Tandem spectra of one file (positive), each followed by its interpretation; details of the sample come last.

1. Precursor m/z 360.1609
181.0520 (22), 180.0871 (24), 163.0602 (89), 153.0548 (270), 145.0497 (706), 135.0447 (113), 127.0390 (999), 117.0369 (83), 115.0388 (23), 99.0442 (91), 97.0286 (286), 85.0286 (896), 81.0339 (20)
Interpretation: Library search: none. No formula scored well. Fragments with one fitting formula: 153.0548 C8H9O3+, 145.0497 C6H9O4+, 127.0390 C6H7O3+, 99.0442 C5H7O2+, 97.0286 C5H5O2+, 85.0286 C4H5O2+. It comes off at 40 s.

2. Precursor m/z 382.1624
253.1183 (356, C12H17N2O4+), 241.0816 (53, C10H13N2O5+), 236.0913 (25), 220.1185 (195, C9H18NO5+), 213.0873 (22), 202.1072 (50, C9H16NO4+), 147.0764 (383, C5H11N2O3+), 130.0500 (661, C5H8NO3+), 124.0760 (52, C7H10NO+), 107.0492 (999, C7H7O+), 101.0708 (51, C4H9N2O+), 90.0551 (84, C3H8NO2+), 84.0444 (151, C4H6NO+)
Interpretation: Best ion formula, uncertain: C17H24N3O7+. It comes off at 43 s.

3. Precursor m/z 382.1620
382.1612 (43, C17H24N3O7+ precursor), 253.1183 (389, C12H17N2O4+), 241.0822 (49, C10H13N2O5+), 236.0919 (33), 220.1184 (92, C9H18NO5+), 213.0871 (23), 207.1124 (57, C11H15N2O2+), 202.1072 (35), 195.0766 (23), 168.0658 (33), 147.0765 (469, C5H11N2O3+), 130.0500 (727, C5H8NO3+), 124.0757 (34), 107.0492 (999, C7H7O+), 101.0710 (64, C4H9N2O+), 90.0550 (63, C3H8NO2+), 88.0758 (31), 84.0445 (175, C4H6NO+)
Interpretation: Best ion formula, uncertain: C17H24N3O7+. It comes off at 32 s.

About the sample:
Sample origin: Cucumis melo
Acquired on: Q Exactive
Run details: treatment: Bacillus FZB42; material: stem 2
Study: bacterized plants
